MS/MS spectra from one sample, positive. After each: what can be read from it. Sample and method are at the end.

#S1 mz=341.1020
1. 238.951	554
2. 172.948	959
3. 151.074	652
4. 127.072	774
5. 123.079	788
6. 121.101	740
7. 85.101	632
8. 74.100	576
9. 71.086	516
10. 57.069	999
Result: Low-mass fragments fit 121.101 C9H13+, 85.101 C6H13+, 71.086 C5H11+, 57.069 C4H9+. No confident formula. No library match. Retention time: 5.1 min.

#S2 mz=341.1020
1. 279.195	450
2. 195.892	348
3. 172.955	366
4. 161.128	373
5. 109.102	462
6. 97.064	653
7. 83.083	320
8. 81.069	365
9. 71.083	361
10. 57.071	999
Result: Low-mass fragments fit 57.071 C4H9+. No confident formula. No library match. Retention time: 5.5 min.

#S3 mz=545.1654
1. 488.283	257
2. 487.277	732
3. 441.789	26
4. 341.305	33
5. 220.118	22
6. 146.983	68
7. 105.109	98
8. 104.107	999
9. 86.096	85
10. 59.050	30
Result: Low-mass fragments fit 104.107 C5H14NO+, 86.096 C5H12N+. Often a marker: 104.107 (choline); isomers are possible. No confident formula. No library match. Retention time: 6.0 min.

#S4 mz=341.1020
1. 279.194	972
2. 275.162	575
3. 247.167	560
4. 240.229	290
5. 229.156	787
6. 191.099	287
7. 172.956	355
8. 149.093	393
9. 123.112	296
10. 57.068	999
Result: No confident formula. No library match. Retention time: 5.4 min.

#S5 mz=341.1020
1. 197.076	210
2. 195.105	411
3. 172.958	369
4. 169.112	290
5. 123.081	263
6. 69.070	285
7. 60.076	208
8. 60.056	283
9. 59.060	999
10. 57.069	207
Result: Low-mass fragments fit 123.081 C8H11O+, 69.070 C5H9+, 59.060 C2H7N2+, 57.069 C4H9+. No confident formula. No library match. Retention time: 5.6 min.

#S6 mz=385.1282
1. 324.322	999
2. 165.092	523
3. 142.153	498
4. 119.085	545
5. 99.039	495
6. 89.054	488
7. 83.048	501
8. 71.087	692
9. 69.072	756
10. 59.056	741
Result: Low-mass fragments fit 119.085 C9H11+. No confident formula. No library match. Retention time: 5.1 min.

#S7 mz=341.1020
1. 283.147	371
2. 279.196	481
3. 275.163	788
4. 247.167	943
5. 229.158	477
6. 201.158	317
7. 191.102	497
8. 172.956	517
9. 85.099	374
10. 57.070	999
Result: Ion formula probably C19H17O6+. Some main peaks are unassigned, so the spectrum may be mixed. Retention time: 5.4 min.

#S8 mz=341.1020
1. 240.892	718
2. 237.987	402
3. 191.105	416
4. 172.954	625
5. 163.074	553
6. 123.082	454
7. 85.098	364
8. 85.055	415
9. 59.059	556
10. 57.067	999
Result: Low-mass fragments fit 59.059 C2H7N2+. No confident formula. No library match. Retention time: 5.5 min.

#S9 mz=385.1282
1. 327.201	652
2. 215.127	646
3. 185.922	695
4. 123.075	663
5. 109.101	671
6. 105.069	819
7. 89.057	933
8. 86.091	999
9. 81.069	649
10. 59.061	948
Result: Ion formula probably C21H21O7+. Some main peaks are unassigned, so the spectrum may be mixed. Retention time: 5.0 min.

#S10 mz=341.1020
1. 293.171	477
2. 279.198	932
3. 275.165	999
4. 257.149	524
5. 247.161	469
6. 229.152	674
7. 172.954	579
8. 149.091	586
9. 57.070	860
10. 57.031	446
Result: Low-mass fragments fit 149.091 C5H13N2O3+, 57.070 C4H9+. No confident formula. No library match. Retention time: 5.3 min.

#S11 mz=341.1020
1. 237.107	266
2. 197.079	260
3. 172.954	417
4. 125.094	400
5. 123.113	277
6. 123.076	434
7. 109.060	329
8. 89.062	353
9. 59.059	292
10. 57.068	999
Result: No confident formula. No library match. Retention time: 5.7 min.

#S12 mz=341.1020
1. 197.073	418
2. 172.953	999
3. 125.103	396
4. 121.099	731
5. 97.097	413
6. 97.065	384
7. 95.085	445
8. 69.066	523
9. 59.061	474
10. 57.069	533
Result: Low-mass fragments fit 97.065 C6H9O+, 95.085 C7H11+, 59.061 C2H7N2+, 57.069 C4H9+. No confident formula. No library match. Retention time: 4.8 min.

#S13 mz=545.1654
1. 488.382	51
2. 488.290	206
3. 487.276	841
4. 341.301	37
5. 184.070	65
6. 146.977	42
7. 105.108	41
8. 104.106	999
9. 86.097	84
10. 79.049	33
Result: Low-mass fragments fit 104.106 C5H14NO+, 86.097 C5H12N+. Often a marker: 104.106 (choline); isomers are possible. No confident formula. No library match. Retention time: 5.0 min.

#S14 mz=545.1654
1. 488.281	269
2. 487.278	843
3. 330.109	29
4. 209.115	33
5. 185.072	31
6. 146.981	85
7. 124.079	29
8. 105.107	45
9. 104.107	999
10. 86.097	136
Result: Low-mass fragments fit 104.107 C5H14NO+, 86.097 C5H12N+. Often a marker: 104.107 (choline); isomers are possible. No confident formula. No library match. Retention time: 4.9 min.

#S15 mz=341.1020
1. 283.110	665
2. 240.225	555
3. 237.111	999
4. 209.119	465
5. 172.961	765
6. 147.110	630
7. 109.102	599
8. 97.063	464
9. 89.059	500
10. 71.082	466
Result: Low-mass fragments fit 89.059 C4H9O2+. Often a marker: 89.059 (polyethylene glycol unit); isomers are possible. No confident formula. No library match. Retention time: 6.0 min.

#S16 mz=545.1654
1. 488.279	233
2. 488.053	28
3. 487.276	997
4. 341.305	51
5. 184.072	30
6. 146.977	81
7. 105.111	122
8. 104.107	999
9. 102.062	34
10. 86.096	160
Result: Low-mass fragments fit 104.107 C5H14NO+, 86.096 C5H12N+. Often a marker: 104.107 (choline); isomers are possible. No confident formula. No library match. Retention time: 5.3 min.

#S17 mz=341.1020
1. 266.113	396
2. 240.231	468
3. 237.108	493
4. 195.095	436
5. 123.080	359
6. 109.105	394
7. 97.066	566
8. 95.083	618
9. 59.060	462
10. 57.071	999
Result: Low-mass fragments fit 59.060 C2H7N2+, 57.071 C4H9+. No confident formula. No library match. Retention time: 5.7 min.

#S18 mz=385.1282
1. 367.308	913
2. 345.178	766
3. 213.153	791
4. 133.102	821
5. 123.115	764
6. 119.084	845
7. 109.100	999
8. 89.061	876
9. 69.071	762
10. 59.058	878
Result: Ion formula probably C21H21O7+. Some main peaks are unassigned, so the spectrum may be mixed. Retention time: 6.1 min.

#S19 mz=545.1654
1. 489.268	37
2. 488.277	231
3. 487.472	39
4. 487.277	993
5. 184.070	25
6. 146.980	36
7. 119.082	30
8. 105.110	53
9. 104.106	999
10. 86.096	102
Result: Low-mass fragments fit 104.106 C5H14NO+, 86.096 C5H12N+. Often a marker: 104.106 (choline); isomers are possible. No confident formula. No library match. Retention time: 5.8 min.

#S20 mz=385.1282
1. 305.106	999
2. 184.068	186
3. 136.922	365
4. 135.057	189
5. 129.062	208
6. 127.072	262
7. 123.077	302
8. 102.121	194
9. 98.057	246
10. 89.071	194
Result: Low-mass fragments fit 89.071 C3H9N2O+. No confident formula. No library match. Retention time: 5.7 min.

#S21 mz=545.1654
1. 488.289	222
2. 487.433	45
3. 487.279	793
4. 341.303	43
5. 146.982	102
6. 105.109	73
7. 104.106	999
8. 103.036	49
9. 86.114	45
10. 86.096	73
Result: Low-mass fragments fit 104.106 C5H14NO+, 86.096 C5H12N+. Often a marker: 104.106 (choline); isomers are possible. No confident formula. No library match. Retention time: 4.9 min.

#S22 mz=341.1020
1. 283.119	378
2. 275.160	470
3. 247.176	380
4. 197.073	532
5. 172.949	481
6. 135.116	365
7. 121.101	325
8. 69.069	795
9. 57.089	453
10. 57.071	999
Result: Ion formula probably C19H17O6+. Some main peaks are unassigned, so the spectrum may be mixed. Retention time: 5.1 min.

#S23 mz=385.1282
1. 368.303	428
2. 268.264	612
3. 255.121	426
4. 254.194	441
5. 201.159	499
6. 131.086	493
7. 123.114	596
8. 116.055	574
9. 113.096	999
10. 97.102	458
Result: Ion formula probably C21H21O7+. Some main peaks are unassigned, so the spectrum may be mixed. Retention time: 6.1 min.

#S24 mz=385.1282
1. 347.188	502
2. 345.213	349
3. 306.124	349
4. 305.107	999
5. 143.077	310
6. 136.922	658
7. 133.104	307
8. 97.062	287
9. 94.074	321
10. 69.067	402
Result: No confident formula. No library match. Retention time: 5.8 min.

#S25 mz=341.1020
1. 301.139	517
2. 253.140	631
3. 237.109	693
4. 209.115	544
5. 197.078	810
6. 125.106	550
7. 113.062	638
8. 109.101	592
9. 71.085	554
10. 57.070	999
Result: Low-mass fragments fit 125.106 C7H13N2+, 109.101 C8H13+, 71.085 C5H11+, 57.070 C4H9+. No confident formula. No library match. Retention time: 5.8 min.

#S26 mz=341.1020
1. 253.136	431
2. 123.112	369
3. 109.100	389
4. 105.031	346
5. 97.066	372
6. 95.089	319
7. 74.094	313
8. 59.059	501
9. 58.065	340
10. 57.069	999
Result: Low-mass fragments fit 59.059 C2H7N2+, 58.065 C3H8N+, 57.069 C4H9+. No confident formula. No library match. Retention time: 5.9 min.

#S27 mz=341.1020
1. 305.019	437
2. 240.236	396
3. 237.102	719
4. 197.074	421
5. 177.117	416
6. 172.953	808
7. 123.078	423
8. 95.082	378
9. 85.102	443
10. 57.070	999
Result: Low-mass fragments fit 57.070 C4H9+. No confident formula. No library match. Retention time: 5.0 min.

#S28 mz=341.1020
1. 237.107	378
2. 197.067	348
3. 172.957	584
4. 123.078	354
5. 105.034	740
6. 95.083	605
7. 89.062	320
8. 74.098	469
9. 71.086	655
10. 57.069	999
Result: Low-mass fragments fit 71.086 C5H11+, 57.069 C4H9+. No confident formula. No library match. Retention time: 5.8 min.

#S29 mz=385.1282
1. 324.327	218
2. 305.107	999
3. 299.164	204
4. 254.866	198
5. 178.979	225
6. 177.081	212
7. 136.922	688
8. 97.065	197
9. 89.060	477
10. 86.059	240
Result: Low-mass fragments fit 97.065 C6H9O+, 86.059 C4H8NO+. No confident formula. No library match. Retention time: 5.8 min.

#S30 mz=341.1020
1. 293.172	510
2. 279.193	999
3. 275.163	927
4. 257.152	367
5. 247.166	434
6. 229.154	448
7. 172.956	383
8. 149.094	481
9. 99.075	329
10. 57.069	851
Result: Low-mass fragments fit 57.069 C4H9+. No confident formula. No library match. Retention time: 5.3 min.

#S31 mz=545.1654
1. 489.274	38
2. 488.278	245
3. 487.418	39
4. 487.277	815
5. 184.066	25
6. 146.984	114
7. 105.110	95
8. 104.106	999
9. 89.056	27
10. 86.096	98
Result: Low-mass fragments fit 104.106 C5H14NO+, 86.096 C5H12N+. Often a marker: 104.106 (choline); isomers are possible. No confident formula. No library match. Retention time: 5.9 min.

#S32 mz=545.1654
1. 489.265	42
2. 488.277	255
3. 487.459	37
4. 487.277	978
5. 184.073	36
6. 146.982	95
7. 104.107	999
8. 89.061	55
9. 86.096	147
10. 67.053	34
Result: Low-mass fragments fit 104.107 C5H14NO+, 86.096 C5H12N+. Often a marker: 104.107 (choline); isomers are possible. No confident formula. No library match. Retention time: 5.4 min.

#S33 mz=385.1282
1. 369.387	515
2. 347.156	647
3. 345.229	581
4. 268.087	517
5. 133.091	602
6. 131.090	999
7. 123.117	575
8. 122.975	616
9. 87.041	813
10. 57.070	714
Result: Ion formula probably C21H21O7+. Some main peaks are unassigned, so the spectrum may be mixed. Retention time: 5.2 min.

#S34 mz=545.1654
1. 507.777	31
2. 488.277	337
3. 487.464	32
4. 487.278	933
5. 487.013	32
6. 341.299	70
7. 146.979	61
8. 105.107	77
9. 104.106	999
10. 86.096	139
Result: Low-mass fragments fit 104.106 C5H14NO+, 86.096 C5H12N+. Often a marker: 104.106 (choline); isomers are possible. No confident formula. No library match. Retention time: 5.1 min.

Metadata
Organism or sample type: Homo sapiens
Acquired on: 6520 Quadrupole Time-of-Flight LC/MS
Preparation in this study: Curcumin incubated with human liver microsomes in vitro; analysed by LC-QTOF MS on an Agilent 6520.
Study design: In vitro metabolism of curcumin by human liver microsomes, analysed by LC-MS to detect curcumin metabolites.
This injection: material: human liver microsomes; setting: in vitro incubation; treatment: curcumin
Dataset: curcumin metabolite by human liver microsomes in vitro
Tags: curcumin, metabolite
Accession: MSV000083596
